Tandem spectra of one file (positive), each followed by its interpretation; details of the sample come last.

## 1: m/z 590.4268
MZ:57.0702 | ab:0.170 | annotation:C4H9+ / MZ:71.0856 | ab:0.400 | annotation:C5H11+ / MZ:85.1012 | ab:0.251 | annotation:C6H13+ / MZ:87.0441 | ab:0.152 | annotation:C4H7O2+ / MZ:89.0597 | ab:1.000 / MZ:121.0648 | ab:0.209 | annotation:C8H9O+ / MZ:130.0864 | ab:0.035 / MZ:131.0704 | ab:0.058 | annotation:C6H11O3+ / MZ:133.0860 | ab:0.693 / MZ:135.0806 | ab:0.023 / MZ:147.0805 | ab:0.086 | annotation:C10H11O+ / MZ:149.0962 | ab:0.039 / MZ:163.1118 | ab:0.032 / MZ:165.0910 | ab:0.171 | annotation:C10H13O2+ / MZ:175.0969 | ab:0.029 / MZ:177.1123 | ab:0.224 / MZ:191.1068 | ab:0.029 / MZ:209.1173 | ab:0.065 | annotation:C12H17O3+ / MZ:221.1380 | ab:0.044 / MZ:247.2057 | ab:0.235 | annotation:C17H27O+ / MZ:273.2217 | ab:0.031 / MZ:291.2319 | ab:0.320 | annotation:C19H31O2+ / MZ:292.2353 | ab:0.034 / MZ:335.2579 | ab:0.066 / MZ:447.2589 | ab:0.094 | annotation:C22H39O9+ / MZ:573.3994 | ab:0.181 | annotation:C31H57O9+ loss of NH3 / MZ:574.4035 | ab:0.028 / MZ:590.4273 | ab:0.063 | annotation:C31H60NO9+ (precursor)
Interpretation: Tentatively CCCCCCCCCc1ccc(OCCOCCOCCOCCOCCOCCOCCOCCO)cc1 or a related isomer (C31H56O9, [M+NH4]+). Likely class: Phenol ethers. Estimated probability 0.52. tR 7.1 min.
Structure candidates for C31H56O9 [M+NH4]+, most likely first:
- CCCCCCCCCc1ccc(OCCOCCOCCOCCOCCOCCOCCOCCO)cc1 (0.30)
- CCCCCCC(C)(C)c1ccc(OCCOCCOCCOCCOCCOCCOCCOCCO)cc1 (0.20)
- none of these (0.50)

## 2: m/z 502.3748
MZ:57.0702 | ab:0.170 | annotation:C4H9+ / MZ:71.0856 | ab:0.432 | annotation:C5H11+ / MZ:85.1012 | ab:0.274 | annotation:C6H13+ / MZ:87.0441 | ab:0.083 | annotation:C4H7O2+ / MZ:89.0597 | ab:1.000 / MZ:93.0699 | ab:0.041 | annotation:C7H9+ / MZ:121.0648 | ab:0.425 | annotation:C8H9O+ / MZ:130.0864 | ab:0.036 / MZ:133.0860 | ab:0.651 / MZ:135.0806 | ab:0.025 / MZ:147.0805 | ab:0.091 | annotation:C10H11O+ / MZ:149.0963 | ab:0.026 / MZ:163.1119 | ab:0.025 / MZ:165.0911 | ab:0.360 | annotation:C10H13O2+ / MZ:177.1123 | ab:0.206 / MZ:209.1173 | ab:0.134 | annotation:C12H17O3+ / MZ:247.2057 | ab:0.219 | annotation:C17H27O+ / MZ:248.2095 | ab:0.025 / MZ:271.1542 | ab:0.051 | annotation:C14H23O5+ / MZ:291.2320 | ab:0.302 / MZ:292.2346 | ab:0.037 / MZ:315.1795 | ab:0.038 / MZ:335.2581 | ab:0.049 / MZ:359.2063 | ab:0.505 | annotation:C18H31O7+ / MZ:360.2100 | ab:0.055 / MZ:485.3476 | ab:0.331 | annotation:C27H49O7+ loss of NH3 / MZ:486.3502 | ab:0.061 / MZ:502.3772 | ab:0.030 | annotation:C27H52NO7+ (precursor)
Interpretation: Tentatively CCCCCCCCCc1ccc(OCCOCCOCCOCCOCCOCCO)cc1 or a related isomer (C27H48O7, [M+NH4]+). Likely class: Benzene and substituted derivatives. Estimated probability 0.51. tR 7.1 min.
Structure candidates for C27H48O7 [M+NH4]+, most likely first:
- CCCCCCC(C)(C)c1ccc(OCCOCCOCCOCCOCCOCCO)cc1 (0.21)
- CCCCCCCCCc1ccc(OCCOCCOCCOCCOCCOCCO)cc1 (0.14)
- none of these (0.65)

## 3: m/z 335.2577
MZ:55.0546 | ab:0.095 | annotation:C4H7+ / MZ:57.0338 | ab:0.169 | annotation:C3H5O+ / MZ:67.0544 | ab:0.475 | annotation:C5H7+ / MZ:69.0700 | ab:0.188 | annotation:C5H9+ / MZ:79.0543 | ab:0.194 | annotation:C6H7+ / MZ:81.0699 | ab:0.564 | annotation:C6H9+ / MZ:83.0855 | ab:0.091 | annotation:C6H11+ / MZ:91.0543 | ab:0.094 | annotation:C7H7+ / MZ:93.0699 | ab:0.281 | annotation:C7H9+ / MZ:95.0855 | ab:0.550 | annotation:C7H11+ / MZ:105.0699 | ab:0.087 | annotation:C8H9+ / MZ:107.0856 | ab:0.213 | annotation:C8H11+ / MZ:109.1012 | ab:0.269 | annotation:C8H13+ / MZ:119.0855 | ab:0.109 | annotation:C9H11+ / MZ:121.1012 | ab:0.208 | annotation:C9H13+ / MZ:123.1169 | ab:0.108 | annotation:C9H15+ / MZ:131.0856 | ab:0.064 | annotation:C10H11+ / MZ:133.1013 | ab:0.083 | annotation:C10H13+ / MZ:135.1169 | ab:0.142 | annotation:C10H15+ / MZ:145.1011 | ab:0.071 | annotation:C11H13+ / MZ:147.1168 | ab:0.072 | annotation:C11H15+ / MZ:149.1325 | ab:0.072 | annotation:C11H17+ / MZ:161.1327 | ab:0.064 | annotation:C12H17+ / MZ:229.9595 | ab:0.128 / MZ:257.0808 | ab:0.081 / MZ:294.0610 | ab:0.073 / MZ:313.0699 | ab:0.064 / MZ:335.2590 | ab:1.000 | annotation:C21H35O3+ (precursor)
Interpretation: A weak lead: MG 18:3, C21H36O4, [M+H-H2O]+. Estimated probability 0.51. tR 7.1 min.

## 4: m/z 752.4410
MZ:69.0336 | ab:0.073 | annotation:C4H5O+ / MZ:71.0856 | ab:0.445 | annotation:C5H11+ / MZ:81.0335 | ab:0.042 | annotation:C5H5O+ / MZ:97.0285 | ab:0.094 | annotation:C5H5O2+ / MZ:99.0442 | ab:0.022 / MZ:99.0804 | ab:1.000 | annotation:C6H11O+ / MZ:100.0838 | ab:0.036 / MZ:109.0284 | ab:0.074 | annotation:C6H5O2+ / MZ:127.0390 | ab:0.256 | annotation:C6H7O3+ / MZ:145.0497 | ab:0.027 / MZ:183.1016 | ab:0.039 / MZ:225.1121 | ab:0.036 / MZ:243.1227 | ab:0.190 | annotation:C12H19O5+ / MZ:341.1956 | ab:0.127 | annotation:C18H29O6+ / MZ:359.2062 | ab:0.077 | annotation:C18H31O7+
Interpretation: Ion formula probably C36H66NO15+. Estimated probability 0.61. tR 7.1 min.

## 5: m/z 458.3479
MZ:57.0702 | ab:0.194 | annotation:C4H9+ / MZ:69.0700 | ab:0.076 | annotation:C5H9+ / MZ:71.0856 | ab:0.449 | annotation:C5H11+ / MZ:81.0700 | ab:0.050 | annotation:C6H9+ / MZ:85.1012 | ab:0.244 | annotation:C6H13+ / MZ:87.0442 | ab:0.037 / MZ:89.0597 | ab:0.802 / MZ:93.0700 | ab:0.060 | annotation:C7H9+ / MZ:99.0806 | ab:0.038 / MZ:119.0856 | ab:0.037 / MZ:121.0648 | ab:0.604 | annotation:C8H9O+ / MZ:123.1169 | ab:0.065 | annotation:C9H15+ / MZ:127.0391 | ab:0.039 / MZ:133.0860 | ab:0.584 / MZ:147.0805 | ab:0.077 | annotation:C10H11O+ / MZ:165.0911 | ab:0.448 | annotation:C10H13O2+ / MZ:177.1123 | ab:0.099 / MZ:191.1069 | ab:0.037 / MZ:209.1173 | ab:0.193 | annotation:C12H17O3+ / MZ:227.1278 | ab:0.053 | annotation:C12H19O4+ / MZ:247.2057 | ab:0.167 | annotation:C17H27O+ / MZ:271.1534 | ab:0.034 / MZ:291.2318 | ab:0.179 / MZ:292.2289 | ab:0.046 / MZ:315.1802 | ab:1.000 | annotation:C16H27O6+ / MZ:316.1836 | ab:0.100 / MZ:441.3213 | ab:0.331 | annotation:C25H45O6+ loss of NH3 / MZ:442.3251 | ab:0.052
Interpretation: Tentatively CCCCCCCCCc1ccc(OCCOCCOCCOCCOCCO)cc1 or a related isomer (C25H44O6, [M+NH4]+). Likely class: Benzene and substituted derivatives. Estimated probability 0.51. tR 7.1 min.
Structure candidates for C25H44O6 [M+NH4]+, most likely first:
- CCCCCCC(C)(C)c1ccc(OCCOCCOCCOCCOCCO)cc1 (0.28)
- CCCCCCCCCc1ccc(OCCOCCOCCOCCOCCO)cc1 (0.14)
- none of these (0.58)

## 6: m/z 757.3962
MZ:62.0603 | ab:0.005 / MZ:69.0336 | ab:0.020 | annotation:C4H5O+ / MZ:71.0856 | ab:0.083 | annotation:C5H11+ / MZ:81.0334 | ab:0.009 | annotation:C5H5O+ / MZ:81.0699 | ab:0.005 | annotation:C6H9+ / MZ:97.0285 | ab:0.025 | annotation:C5H5O2+ / MZ:99.0442 | ab:0.012 | annotation:C5H7O2+ / MZ:99.0805 | ab:0.108 | annotation:C6H11O+ / MZ:100.0838 | ab:0.006 / MZ:109.0283 | ab:0.010 | annotation:C6H5O2+ / MZ:127.0390 | ab:0.029 | annotation:C6H7O3+ / MZ:145.0496 | ab:0.018 | annotation:C6H9O4+ / MZ:167.0318 | ab:0.006 | annotation:C6H8NaO4+ / MZ:177.0885 | ab:0.005 | annotation:C9H14NaO2+ / MZ:184.0735 | ab:0.029 | annotation:C9H12O4+• / MZ:243.1222 | ab:0.008 | annotation:C12H19O5+ / MZ:265.1049 | ab:0.017 | annotation:C12H18NaO5+ / MZ:283.1154 | ab:0.022 | annotation:C12H20NaO6+ / MZ:378.0497 | ab:0.007 / MZ:381.1895 | ab:0.024 | annotation:C18H30NaO7+ / MZ:399.1989 | ab:0.061 | annotation:C18H32NaO8+ / MZ:400.2028 | ab:0.006 / MZ:409.1457 | ab:0.005 | annotation:C18H26NaO9+ / MZ:434.1136 | ab:0.006 / MZ:525.2313 | ab:0.024 | annotation:C24H38NaO11+ / MZ:641.3137 | ab:0.118 | annotation:C30H50NaO13+ / MZ:642.3162 | ab:0.025 / MZ:757.3962 | ab:1.000 | annotation:C36H62NaO15+ (precursor)
Interpretation: Likely formula C36H62O15 ([M+Na]+, ion C36H62NaO15+). Estimated probability 0.72. tR 7.1 min.

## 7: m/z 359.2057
MZ:69.0337 | ab:0.064 | annotation:C4H5O+ / MZ:69.0700 | ab:0.024 / MZ:71.0856 | ab:0.667 | annotation:C5H11+ / MZ:81.0336 | ab:0.077 | annotation:C5H5O+ / MZ:81.0699 | ab:0.045 | annotation:C6H9+ / MZ:85.0284 | ab:0.041 | annotation:C4H5O2+ / MZ:89.0597 | ab:0.040 | annotation:C4H9O2+ / MZ:93.0700 | ab:0.027 / MZ:95.0856 | ab:0.053 | annotation:C7H11+ / MZ:97.0285 | ab:0.095 | annotation:C5H5O2+ / MZ:99.0805 | ab:1.000 | annotation:C6H11O+ / MZ:100.0838 | ab:0.035 / MZ:109.0286 | ab:0.075 | annotation:C6H5O2+ / MZ:109.1012 | ab:0.025 / MZ:121.0650 | ab:0.056 | annotation:C8H9O+ / MZ:121.1011 | ab:0.027 / MZ:127.0391 | ab:0.213 | annotation:C6H7O3+ / MZ:135.1171 | ab:0.027 / MZ:147.1171 | ab:0.025 / MZ:149.1327 | ab:0.056 | annotation:C11H17+ / MZ:170.1173 | ab:0.029 / MZ:177.0885 | ab:0.112 / MZ:207.0990 | ab:0.057 / MZ:214.1075 | ab:0.059 / MZ:243.1227 | ab:0.084 | annotation:C12H19O5+ / MZ:272.0809 | ab:0.040 / MZ:299.1984 | ab:0.128 / MZ:340.2283 | ab:0.034
Interpretation: Ion formula C18H31O7+; adduct and structure open. A better scan would help confirm this. Estimated probability 0.93. tR 7.1 min.

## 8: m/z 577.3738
MZ:55.0546 | ab:0.039 / MZ:57.0702 | ab:0.055 | annotation:C4H9+ / MZ:67.0544 | ab:0.056 | annotation:C5H7+ / MZ:83.0855 | ab:0.044 | annotation:C6H11+ / MZ:95.0856 | ab:0.045 | annotation:C7H11+ / MZ:101.0598 | ab:0.106 | annotation:C5H9O2+ / MZ:101.0962 | ab:0.069 | annotation:C6H13O+ / MZ:109.1013 | ab:0.100 | annotation:C8H13+ / MZ:119.0704 | ab:0.065 | annotation:C5H11O3+ / MZ:135.0805 | ab:1.000 | annotation:C9H11O+ / MZ:136.0840 | ab:0.054 / MZ:142.1229 | ab:0.044 / MZ:173.0963 | ab:0.434 | annotation:C12H13O+ / MZ:175.1119 | ab:0.078 | annotation:C12H15O+ / MZ:175.1330 | ab:0.051 | annotation:C9H19O3+ / MZ:191.1068 | ab:0.103 | annotation:C12H15O2+ / MZ:195.0994 | ab:0.045 / MZ:217.0861 | ab:0.125 | annotation:C13H13O3+ / MZ:235.1327 | ab:0.053 | annotation:C14H19O3+ / MZ:243.0651 | ab:0.040 | annotation:C14H11O4+ / MZ:253.1437 | ab:0.108 | annotation:C14H21O4+ / MZ:261.0759 | ab:0.270 | annotation:C14H13O5+ / MZ:306.2788 | ab:0.044 / MZ:309.2061 | ab:0.800 | annotation:C18H29O4+ / MZ:310.2093 | ab:0.085 / MZ:383.2427 | ab:0.038 / MZ:405.2247 | ab:0.312 / MZ:406.2281 | ab:0.041
Interpretation: Likely formula C33H52O8 ([M+H]+, ion C33H53O8+). Estimated probability 0.78. tR 7.1 min.
Structure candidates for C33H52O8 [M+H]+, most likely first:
- CCCCOCCOCC(O)COc1ccc(C(C)(C)c2ccc(OCC(O)COCCOCCCC)cc2)cc1 (in silico) (0.17)
- none of these (0.83)

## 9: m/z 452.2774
MZ:57.0701 | ab:0.006 | annotation:C4H9+ / MZ:67.0544 | ab:0.008 | annotation:C5H7+ / MZ:69.0700 | ab:0.015 | annotation:C5H9+ / MZ:71.0855 | ab:0.005 | annotation:C5H11+ / MZ:81.0699 | ab:0.014 | annotation:C6H9+ / MZ:83.0855 | ab:0.009 | annotation:C6H11+ / MZ:93.0697 | ab:0.006 | annotation:C7H9+ / MZ:95.0857 | ab:0.020 | annotation:C7H11+ / MZ:100.1123 | ab:0.012 | annotation:C6H14N+ / MZ:109.1012 | ab:0.007 | annotation:C8H13+ / MZ:111.0437 | ab:0.008 | annotation:C6H7O2+ / MZ:111.0803 | ab:0.007 | annotation:C7H11O+ / MZ:121.1011 | ab:0.007 | annotation:C9H13+ / MZ:173.1320 | ab:0.012 | annotation:C13H17+ / MZ:174.1358 | ab:0.006 / MZ:184.1332 | ab:0.005 | annotation:C10H18NO2+ / MZ:189.0761 | ab:0.023 | annotation:C9H12NNaO2+• / MZ:212.1279 | ab:0.008 | annotation:C11H18NO3+ / MZ:236.0896 | ab:0.028 | annotation:C10H15NNaO4+ / MZ:245.1379 | ab:0.011 | annotation:C13H20NNaO2+• / MZ:257.1870 | ab:0.008 | annotation:C16H26NaO+ / MZ:354.0622 | ab:0.013 / MZ:411.0975 | ab:0.005 / MZ:434.2665 | ab:0.030 | annotation:C26H37NNaO3+ loss of H2O / MZ:435.2589 | ab:0.005 / MZ:452.2764 | ab:1.000 | annotation:C26H39NNaO4+ (precursor)
Interpretation: Likely formula C26H39NO4 ([M+Na]+, ion C26H39NNaO4+). A better scan would help confirm this. Estimated probability 0.88. tR 7.1 min.

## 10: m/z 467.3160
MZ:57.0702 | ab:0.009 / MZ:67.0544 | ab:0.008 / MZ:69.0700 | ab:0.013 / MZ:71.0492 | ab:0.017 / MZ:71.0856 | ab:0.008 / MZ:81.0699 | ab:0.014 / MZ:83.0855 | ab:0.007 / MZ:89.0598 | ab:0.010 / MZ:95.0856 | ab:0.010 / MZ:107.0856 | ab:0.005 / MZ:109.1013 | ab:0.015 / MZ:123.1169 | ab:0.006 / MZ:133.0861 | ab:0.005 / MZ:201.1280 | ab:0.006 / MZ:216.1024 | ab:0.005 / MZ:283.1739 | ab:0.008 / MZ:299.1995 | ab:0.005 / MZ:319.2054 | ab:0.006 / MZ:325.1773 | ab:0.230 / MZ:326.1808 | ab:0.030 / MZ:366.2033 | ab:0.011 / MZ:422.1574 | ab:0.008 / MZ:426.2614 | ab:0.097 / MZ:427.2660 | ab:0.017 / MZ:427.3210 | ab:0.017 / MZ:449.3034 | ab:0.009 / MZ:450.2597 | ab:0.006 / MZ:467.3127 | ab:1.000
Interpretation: Low-mass fragments fit 109.1013 C8H13+, 81.0699 C6H9+, 71.0492 C4H7O+, 69.0700 C5H9+. tR 7.2 min.

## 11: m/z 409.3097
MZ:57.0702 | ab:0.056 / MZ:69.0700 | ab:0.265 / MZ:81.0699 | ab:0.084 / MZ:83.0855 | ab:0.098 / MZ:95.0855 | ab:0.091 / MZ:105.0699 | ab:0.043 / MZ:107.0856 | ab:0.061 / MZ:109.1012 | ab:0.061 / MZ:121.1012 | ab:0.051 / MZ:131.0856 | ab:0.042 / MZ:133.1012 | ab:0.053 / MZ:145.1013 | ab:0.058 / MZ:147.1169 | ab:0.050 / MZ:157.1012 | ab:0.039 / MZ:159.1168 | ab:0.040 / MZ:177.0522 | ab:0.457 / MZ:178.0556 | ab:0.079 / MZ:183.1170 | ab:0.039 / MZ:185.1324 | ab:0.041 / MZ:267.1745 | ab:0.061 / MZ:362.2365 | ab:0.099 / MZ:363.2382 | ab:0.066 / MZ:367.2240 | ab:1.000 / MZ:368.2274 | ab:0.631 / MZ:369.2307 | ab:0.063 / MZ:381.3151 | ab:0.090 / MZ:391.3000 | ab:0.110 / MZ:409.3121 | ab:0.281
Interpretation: Ion formula probably C28H41O2+. Some main peaks are unassigned, so the spectrum may be mixed. tR 7.2 min.

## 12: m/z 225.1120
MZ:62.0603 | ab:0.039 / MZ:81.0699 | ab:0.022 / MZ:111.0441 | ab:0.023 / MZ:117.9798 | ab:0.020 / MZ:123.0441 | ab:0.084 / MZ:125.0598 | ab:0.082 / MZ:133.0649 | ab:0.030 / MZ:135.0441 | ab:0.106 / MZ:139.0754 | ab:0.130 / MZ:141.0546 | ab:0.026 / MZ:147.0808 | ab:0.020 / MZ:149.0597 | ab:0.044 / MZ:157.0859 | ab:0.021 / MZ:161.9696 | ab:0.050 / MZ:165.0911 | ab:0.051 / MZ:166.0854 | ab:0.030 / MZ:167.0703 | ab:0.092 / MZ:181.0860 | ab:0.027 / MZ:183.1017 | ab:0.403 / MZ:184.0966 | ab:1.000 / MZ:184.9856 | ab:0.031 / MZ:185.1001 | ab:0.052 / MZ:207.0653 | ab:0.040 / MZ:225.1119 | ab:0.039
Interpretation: Likely formula C12H16O4 ([M+H]+, ion C12H17O4+). Some main peaks are unassigned, so the spectrum may be mixed. tR 7.2 min.

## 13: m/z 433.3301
MZ:67.0544 | ab:0.025 / MZ:85.0648 | ab:0.082 | annotation:C5H9O+ / MZ:95.0855 | ab:0.039 / MZ:107.0856 | ab:0.037 / MZ:113.0598 | ab:0.089 | annotation:C6H9O2+ / MZ:121.1011 | ab:0.033 / MZ:145.1010 | ab:0.027 / MZ:147.1169 | ab:0.068 | annotation:C11H15+ / MZ:159.1170 | ab:0.042 | annotation:C12H15+ / MZ:161.1325 | ab:0.193 | annotation:C12H17+ / MZ:162.1359 | ab:0.082 / MZ:163.1119 | ab:0.026 / MZ:173.1327 | ab:0.045 | annotation:C13H17+ / MZ:253.1952 | ab:0.036 / MZ:254.1987 | ab:0.058 / MZ:255.2109 | ab:0.433 | annotation:C19H27+ / MZ:256.2144 | ab:0.061 / MZ:271.2059 | ab:0.225 | annotation:C19H27O+ / MZ:272.2093 | ab:0.481 / MZ:273.2214 | ab:1.000 | annotation:C19H29O+ / MZ:274.2249 | ab:0.137 / MZ:333.0888 | ab:0.112 / MZ:356.2664 | ab:0.043 / MZ:357.2780 | ab:0.067 | annotation:C24H37O2+ loss of C3H8O2 / MZ:414.3085 | ab:0.180 / MZ:415.3197 | ab:0.339 | annotation:C27H43O3+ loss of H2O / MZ:416.3238 | ab:0.065 / MZ:433.3314 | ab:0.256 | annotation:C27H45O4+ (precursor)
Interpretation: Tentatively Barbourgenin, CC1C2C(CC3C4CCC5CC(O)CCC5(C)C4CCC32C)OC12CCC(CO)CO2 or a related isomer (C27H44O4, [M+H]+). Estimated probability 0.51. tR 7.2 min.

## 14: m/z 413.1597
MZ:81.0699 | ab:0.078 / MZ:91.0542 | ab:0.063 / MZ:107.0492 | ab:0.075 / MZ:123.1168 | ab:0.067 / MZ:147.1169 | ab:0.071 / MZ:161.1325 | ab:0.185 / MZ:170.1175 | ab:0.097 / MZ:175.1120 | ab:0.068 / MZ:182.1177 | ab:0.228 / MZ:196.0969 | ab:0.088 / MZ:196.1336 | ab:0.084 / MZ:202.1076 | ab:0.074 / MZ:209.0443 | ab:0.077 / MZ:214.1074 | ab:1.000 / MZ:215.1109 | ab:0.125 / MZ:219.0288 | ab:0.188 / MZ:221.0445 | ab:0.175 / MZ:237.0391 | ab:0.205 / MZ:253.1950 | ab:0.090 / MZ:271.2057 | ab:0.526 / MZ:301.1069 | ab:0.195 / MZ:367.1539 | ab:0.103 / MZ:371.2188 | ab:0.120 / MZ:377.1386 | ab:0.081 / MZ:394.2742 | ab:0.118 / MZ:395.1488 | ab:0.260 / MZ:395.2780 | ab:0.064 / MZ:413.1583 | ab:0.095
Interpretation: Ion formula probably C23H25O7+. This ion alone may not settle the call. Some main peaks are unassigned, so the spectrum may be mixed. tR 7.2 min.

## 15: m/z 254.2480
MZ:55.0546 | ab:0.097 | annotation:C4H7+ / MZ:57.0702 | ab:0.205 | annotation:C4H9+ / MZ:67.0544 | ab:0.072 | annotation:C5H7+ / MZ:69.0700 | ab:0.316 | annotation:C5H9+ / MZ:71.0856 | ab:0.127 | annotation:C5H11+ / MZ:81.0700 | ab:0.181 | annotation:C6H9+ / MZ:83.0856 | ab:0.429 | annotation:C6H11+ / MZ:93.0700 | ab:0.074 | annotation:C7H9+ / MZ:95.0856 | ab:0.184 | annotation:C7H11+ / MZ:97.0649 | ab:0.104 | annotation:C6H9O+ / MZ:97.1012 | ab:0.333 | annotation:C7H13+ / MZ:100.0758 | ab:0.131 | annotation:C5H10NO+ / MZ:107.0856 | ab:0.086 | annotation:C8H11+ / MZ:109.1012 | ab:0.129 | annotation:C8H13+ / MZ:111.0805 | ab:0.104 | annotation:C7H11O+ / MZ:111.1169 | ab:0.126 | annotation:C8H15+ / MZ:114.0914 | ab:0.153 | annotation:C6H12NO+ / MZ:121.1012 | ab:0.148 | annotation:C9H13+ / MZ:123.1168 | ab:0.097 | annotation:C9H15+ / MZ:125.0962 | ab:0.081 | annotation:C8H13O+ / MZ:128.1070 | ab:0.105 | annotation:C7H14NO+ / MZ:135.1169 | ab:0.185 | annotation:C10H15+ / MZ:137.1327 | ab:0.074 | annotation:C10H17+ / MZ:149.1326 | ab:0.151 / MZ:163.1482 | ab:0.086 / MZ:219.2108 | ab:0.349 | annotation:C16H27+ loss of H2O + NH3 / MZ:237.2214 | ab:0.277 | annotation:C16H29O+ loss of NH3 / MZ:254.2480 | ab:1.000 | annotation:C16H32NO+ (precursor)
Interpretation: Likely formula C16H31NO ([M+H]+, ion C16H32NO+). Likely class: Fatty Acyls. Estimated probability 0.75. tR 7.2 min.

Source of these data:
Mass spectrometer: Q Exactive
Run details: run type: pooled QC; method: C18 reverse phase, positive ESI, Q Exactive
Project: Chemical and Genetic Fungal Diversity
Accession: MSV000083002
